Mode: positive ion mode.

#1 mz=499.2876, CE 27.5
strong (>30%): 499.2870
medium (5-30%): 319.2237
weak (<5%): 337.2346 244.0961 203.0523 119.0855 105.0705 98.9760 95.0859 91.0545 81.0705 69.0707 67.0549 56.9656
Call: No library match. Formula: undetermined. Losses from the precursor: C6H10O5 to 337.2346, C6H12O6 to 319.2237. Small ions: 119.0855 C9H11+, 95.0859 C7H11+, 91.0545 C7H7+.

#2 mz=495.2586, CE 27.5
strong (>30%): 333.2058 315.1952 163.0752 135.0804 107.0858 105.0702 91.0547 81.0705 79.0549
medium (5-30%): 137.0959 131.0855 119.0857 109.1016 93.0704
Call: Ion C26H39O9+, likely [M+H]+ of C26H38O9; structure open.
Peaks:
  79.0549 C6H7+
  81.0705 C6H9+
  91.0547 C7H7+
  93.0704 C7H9+
  105.0702 C8H9+
  107.0858 C8H11+
  109.1016 C8H13+
  119.0857 C9H11+
  131.0855 C10H11+
  135.0804 C9H11O+
  137.0959 C9H13O+
  163.0752 C10H11O2+
  315.1952 C20H27O3+
  333.2058 C20H29O4+

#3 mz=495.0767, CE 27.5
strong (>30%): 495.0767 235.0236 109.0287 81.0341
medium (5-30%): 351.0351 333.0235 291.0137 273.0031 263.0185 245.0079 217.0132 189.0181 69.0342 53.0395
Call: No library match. Formula: undetermined. Losses from the precursor: C6H10O5 to 333.0235. Small ions: 109.0287 C6H5O2+.
